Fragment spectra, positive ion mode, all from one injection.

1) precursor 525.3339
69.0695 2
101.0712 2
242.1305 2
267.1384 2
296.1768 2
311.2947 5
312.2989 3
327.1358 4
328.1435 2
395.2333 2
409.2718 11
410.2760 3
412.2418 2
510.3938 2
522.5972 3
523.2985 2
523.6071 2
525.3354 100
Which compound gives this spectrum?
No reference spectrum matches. No formula scored well. By mass alone: 101.0712 C4H9N2O+, 69.0695 C5H9+. Elutes at 33.9 min.

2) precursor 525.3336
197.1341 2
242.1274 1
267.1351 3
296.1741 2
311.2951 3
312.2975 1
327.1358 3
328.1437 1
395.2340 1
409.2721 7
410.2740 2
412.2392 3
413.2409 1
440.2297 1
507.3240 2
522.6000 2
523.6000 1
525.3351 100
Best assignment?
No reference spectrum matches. Tentative formulas, best first: C31H45N2O5+ 0.08. Neutral losses: H2O to 507.3240. Elutes at 33.9 min.

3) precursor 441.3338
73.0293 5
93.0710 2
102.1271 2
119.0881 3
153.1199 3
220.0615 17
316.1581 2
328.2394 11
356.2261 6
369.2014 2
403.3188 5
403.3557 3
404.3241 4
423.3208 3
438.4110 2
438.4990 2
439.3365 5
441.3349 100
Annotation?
Best ion formula, uncertain: C27H46NaO3+. Elutes at 34.3 min.

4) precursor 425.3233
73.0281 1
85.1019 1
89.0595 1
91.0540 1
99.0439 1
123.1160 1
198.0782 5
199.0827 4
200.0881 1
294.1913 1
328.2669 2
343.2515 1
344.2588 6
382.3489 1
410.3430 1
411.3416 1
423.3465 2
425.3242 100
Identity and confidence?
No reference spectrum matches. No formula scored well. By mass alone: 91.0540 C7H7+, 89.0595 C4H9O2+, 85.1019 C6H13+, 73.0281 C3H5O2+. Possible markers: 91.0540 (benzyl or tropylium). Elutes at 34.2 min.

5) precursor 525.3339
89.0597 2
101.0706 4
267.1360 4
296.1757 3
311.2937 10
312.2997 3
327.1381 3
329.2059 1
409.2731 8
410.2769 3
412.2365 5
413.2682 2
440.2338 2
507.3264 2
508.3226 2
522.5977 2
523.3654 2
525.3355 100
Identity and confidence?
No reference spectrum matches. No formula scored well. Neutral losses: H2O to 507.3264. By mass alone: 101.0706 C4H9N2O+, 89.0597 C4H9O2+. Possible markers: 89.0597 (polyethylene glycol unit). Elutes at 33.8 min.

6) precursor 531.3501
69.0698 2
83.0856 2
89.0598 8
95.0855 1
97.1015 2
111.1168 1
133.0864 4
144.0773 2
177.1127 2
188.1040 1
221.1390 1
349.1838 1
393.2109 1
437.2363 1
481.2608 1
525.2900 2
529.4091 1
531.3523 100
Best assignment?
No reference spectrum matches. Tentative formulas, best first: C26H52NaO9+ 0.14. By mass alone: 144.0773 C5H10N3O2+, 133.0864 C6H13O3+, 111.1168 C8H15+, 97.1015 C7H13+, 95.0855 C7H11+, 89.0598 C4H9O2+, 83.0856 C6H11+, 69.0698 C5H9+. Possible markers: 133.0864 (polyethylene glycol unit), 89.0598 (polyethylene glycol unit). Elutes at 32.6 min.

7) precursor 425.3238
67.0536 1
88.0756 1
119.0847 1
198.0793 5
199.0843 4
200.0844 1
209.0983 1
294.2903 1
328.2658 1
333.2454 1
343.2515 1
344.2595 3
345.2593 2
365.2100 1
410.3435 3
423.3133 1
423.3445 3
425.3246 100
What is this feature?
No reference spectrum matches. No formula scored well. By mass alone: 88.0756 C4H10NO+. Elutes at 34.2 min.

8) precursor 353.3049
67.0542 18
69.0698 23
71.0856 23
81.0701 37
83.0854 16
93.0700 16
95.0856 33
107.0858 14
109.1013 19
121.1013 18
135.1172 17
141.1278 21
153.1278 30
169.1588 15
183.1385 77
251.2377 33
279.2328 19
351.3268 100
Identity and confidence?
Best ion formula, uncertain: C22H41O3+. The call may need more than this one scan. (p = 0.62). Elutes at 32.5 min.
Peaks: 279.2328 C18H31O2+ loss of C4H10O | 251.2377 C17H31O+ loss of C5H10O2 | 183.1385 C11H19O2+ loss of C11H22O | 169.1588 C11H21O+ loss of C11H20O2 | 153.1278 C10H17O+ | 141.1278 C9H17O+ | 135.1172 C10H15+ | 121.1013 C9H13+ | 109.1013 C8H13+ | 107.0858 C8H11+ | 95.0856 C7H11+ | 93.0700 C7H9+ | 83.0854 C6H11+ | 81.0701 C6H9+ | 71.0856 C5H11+ | 69.0698 C5H9+ | 67.0542 C5H7+

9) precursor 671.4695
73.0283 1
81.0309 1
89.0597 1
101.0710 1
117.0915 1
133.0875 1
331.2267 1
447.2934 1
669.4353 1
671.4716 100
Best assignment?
Best ion formula, uncertain: C35H68NaO10+. The call may need more than this one scan. (p = 0.60). Elutes at 33.9 min.
Peaks: 671.4716 C35H68NaO10+ precursor | 447.2934 C21H44NaO8+ | 331.2267 C21H31O3+ | 117.0915 C6H13O2+ | 81.0309 C3H6NaO+ | 73.0283 C3H5O2+

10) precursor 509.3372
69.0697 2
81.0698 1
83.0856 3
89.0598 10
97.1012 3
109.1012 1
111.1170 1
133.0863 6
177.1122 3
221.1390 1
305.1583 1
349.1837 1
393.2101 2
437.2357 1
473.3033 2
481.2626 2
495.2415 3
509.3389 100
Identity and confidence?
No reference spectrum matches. No formula scored well. By mass alone: 133.0863 C6H13O3+, 111.1170 C8H15+, 109.1012 C8H13+, 97.1012 C7H13+, 89.0598 C4H9O2+, 83.0856 C6H11+, 81.0698 C6H9+, 69.0697 C5H9+. Possible markers: 133.0863 (polyethylene glycol unit), 89.0598 (polyethylene glycol unit). Elutes at 32.7 min.

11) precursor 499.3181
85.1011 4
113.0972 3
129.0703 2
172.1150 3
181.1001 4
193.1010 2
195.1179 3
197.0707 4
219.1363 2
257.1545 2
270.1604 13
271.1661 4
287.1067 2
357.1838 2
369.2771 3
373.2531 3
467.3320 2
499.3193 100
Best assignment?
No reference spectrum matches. No formula scored well. By mass alone: 129.0703 C10H9+, 85.1011 C6H13+. Elutes at 33.8 min.

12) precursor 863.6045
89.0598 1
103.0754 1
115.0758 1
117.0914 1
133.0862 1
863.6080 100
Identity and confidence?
C44H88NaO14+; most likely C44H88O14 as [M+Na]+. No structure assigned. Another ion of the same compound would help confirm this. (p = 0.83). Elutes at 32.9 min.
Peaks: 863.6080 C44H88NaO14+ precursor | 133.0862 C6H13O3+ | 117.0914 C6H13O2+ | 115.0758 C6H11O2+ | 103.0754 C5H11O2+ | 89.0598 C4H9O2+

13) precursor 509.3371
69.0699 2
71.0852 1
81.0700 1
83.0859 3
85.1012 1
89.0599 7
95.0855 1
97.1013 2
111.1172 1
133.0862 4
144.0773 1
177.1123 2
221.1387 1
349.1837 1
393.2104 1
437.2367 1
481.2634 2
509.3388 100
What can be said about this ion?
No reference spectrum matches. No formula scored well. By mass alone: 144.0773 C5H10N3O2+, 133.0862 C6H13O3+, 111.1172 C8H15+, 97.1013 C7H13+, 95.0855 C7H11+, 89.0599 C4H9O2+, 85.1012 C6H13+, 83.0859 C6H11+, 81.0700 C6H9+, 71.0852 C5H11+, 69.0699 C5H9+. Possible markers: 133.0862 (polyethylene glycol unit), 89.0599 (polyethylene glycol unit). Elutes at 32.7 min.

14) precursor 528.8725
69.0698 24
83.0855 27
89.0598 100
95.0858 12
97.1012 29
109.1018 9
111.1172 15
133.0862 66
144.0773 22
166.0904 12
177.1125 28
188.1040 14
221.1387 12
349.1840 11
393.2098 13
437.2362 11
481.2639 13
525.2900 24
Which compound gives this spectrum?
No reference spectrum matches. No formula scored well. By mass alone: 144.0773 C5H10N3O2+, 133.0862 C6H13O3+, 111.1172 C8H15+, 109.1018 C8H13+, 97.1012 C7H13+, 95.0858 C7H11+, 89.0598 C4H9O2+, 83.0855 C6H11+, 69.0698 C5H9+. Possible markers: 133.0862 (polyethylene glycol unit), 89.0598 (polyethylene glycol unit). Elutes at 32.7 min.

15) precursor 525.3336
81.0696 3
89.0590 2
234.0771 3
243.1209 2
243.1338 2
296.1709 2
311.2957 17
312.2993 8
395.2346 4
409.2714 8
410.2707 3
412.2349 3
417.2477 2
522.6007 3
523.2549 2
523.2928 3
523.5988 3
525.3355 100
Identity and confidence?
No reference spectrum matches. No formula scored well. By mass alone: 81.0696 C6H9+. Elutes at 33.8 min.

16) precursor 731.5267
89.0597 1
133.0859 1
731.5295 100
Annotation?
Tentatively CCCCCCCCC=CCCCCCCCCOCCOCCOCCOCCOCCOCCOCCOCCOCCOCCO or a related isomer (C38H76O11, [M+Na]+). Another ion of the same compound would help confirm this. (p = 0.51). Elutes at 33.2 min.

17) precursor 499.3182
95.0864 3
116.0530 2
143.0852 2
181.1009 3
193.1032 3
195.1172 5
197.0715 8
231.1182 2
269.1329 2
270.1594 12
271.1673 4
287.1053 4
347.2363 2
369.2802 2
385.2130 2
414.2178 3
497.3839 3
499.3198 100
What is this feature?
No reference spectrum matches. No formula scored well. By mass alone: 95.0864 C7H11+. Elutes at 33.8 min.

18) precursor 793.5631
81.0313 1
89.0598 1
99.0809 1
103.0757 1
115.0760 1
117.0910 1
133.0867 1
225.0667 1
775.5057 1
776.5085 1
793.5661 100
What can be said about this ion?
Tentatively CCCCCCCCCCCCCCCCOCCOCCOCCOCCOCCOCCOCCOCCOCCOCCOCCOCCO or a related isomer (C40H82O13, [M+Na]+). Another ion of the same compound would help confirm this. (p = 0.51). Elutes at 32.7 min.
Peaks: 793.5661 C40H82NaO13+ precursor | 133.0867 C6H13O3+ | 117.0910 C6H13O2+ | 115.0760 C6H11O2+ | 103.0757 C5H11O2+ | 99.0809 C6H11O+ | 89.0598 C4H9O2+ | 81.0313 C3H6NaO+

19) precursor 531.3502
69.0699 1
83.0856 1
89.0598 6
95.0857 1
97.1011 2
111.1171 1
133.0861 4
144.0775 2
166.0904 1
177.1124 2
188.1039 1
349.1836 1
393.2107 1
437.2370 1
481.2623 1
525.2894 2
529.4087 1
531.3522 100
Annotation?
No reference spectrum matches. No formula scored well. By mass alone: 133.0861 C6H13O3+, 111.1171 C8H15+, 97.1011 C7H13+, 95.0857 C7H11+, 89.0598 C4H9O2+, 83.0856 C6H11+, 69.0699 C5H9+. Possible markers: 133.0861 (polyethylene glycol unit), 89.0598 (polyethylene glycol unit). Elutes at 32.6 min.

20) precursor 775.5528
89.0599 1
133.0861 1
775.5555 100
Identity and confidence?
C40H80NaO12+; most likely C40H80O12 as [M+Na]+. No structure assigned. Another ion of the same compound would help confirm this. (p = 0.87). Elutes at 33.1 min.
Peaks: 775.5555 C40H80NaO12+ precursor | 133.0861 C6H13O3+ | 89.0599 C4H9O2+

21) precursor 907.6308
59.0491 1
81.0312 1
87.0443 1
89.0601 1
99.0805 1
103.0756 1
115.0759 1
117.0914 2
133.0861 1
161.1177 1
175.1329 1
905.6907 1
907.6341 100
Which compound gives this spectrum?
Likely siloxane background ion. A better scan would help confirm this. (p = 0.93). Elutes at 32.8 min.

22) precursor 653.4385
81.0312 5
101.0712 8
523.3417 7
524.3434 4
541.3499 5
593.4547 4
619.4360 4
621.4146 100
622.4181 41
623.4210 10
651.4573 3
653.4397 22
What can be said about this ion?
C38H62NaO7+; most likely C38H62O7 as [M+Na]+. No structure assigned. (p = 0.80). Elutes at 34.3 min.
Peaks: 653.4397 C38H62NaO7+ precursor | 621.4146 C37H58NaO6+ loss of CH4O | 541.3499 C31H50NaO6+ loss of C7H12O | 523.3417 C31H48NaO5+ loss of C7H14O2 | 81.0312 C3H6NaO+

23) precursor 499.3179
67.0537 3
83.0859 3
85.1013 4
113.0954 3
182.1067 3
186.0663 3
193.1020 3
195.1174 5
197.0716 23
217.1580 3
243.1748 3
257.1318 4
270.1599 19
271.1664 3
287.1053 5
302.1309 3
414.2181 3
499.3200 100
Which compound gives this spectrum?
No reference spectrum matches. No formula scored well. By mass alone: 85.1013 C6H13+, 83.0859 C6H11+. Elutes at 33.8 min.

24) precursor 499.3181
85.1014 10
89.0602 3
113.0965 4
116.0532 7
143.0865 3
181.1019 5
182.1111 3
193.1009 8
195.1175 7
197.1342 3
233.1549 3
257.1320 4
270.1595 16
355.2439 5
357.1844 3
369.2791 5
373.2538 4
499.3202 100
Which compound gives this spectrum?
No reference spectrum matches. No formula scored well. By mass alone: 143.0865 C11H11+, 113.0965 C7H13O+, 89.0602 C4H9O2+, 85.1014 C6H13+. Possible markers: 89.0602 (polyethylene glycol unit). Elutes at 33.9 min.

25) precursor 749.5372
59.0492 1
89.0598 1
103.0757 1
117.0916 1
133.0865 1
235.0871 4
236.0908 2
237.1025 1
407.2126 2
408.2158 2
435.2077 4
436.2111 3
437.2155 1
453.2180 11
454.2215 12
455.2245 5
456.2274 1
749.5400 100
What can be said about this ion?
The ion is C38H78NaO12+. Another ion of the same compound would help confirm this. Elutes at 32.8 min.

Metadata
Organism: Pseudomonas aurantiaca
Acquired on: maXis
Preparation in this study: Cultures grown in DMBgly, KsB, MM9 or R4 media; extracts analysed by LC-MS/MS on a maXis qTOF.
Medium: KsB
Strain: PB-St2
Title: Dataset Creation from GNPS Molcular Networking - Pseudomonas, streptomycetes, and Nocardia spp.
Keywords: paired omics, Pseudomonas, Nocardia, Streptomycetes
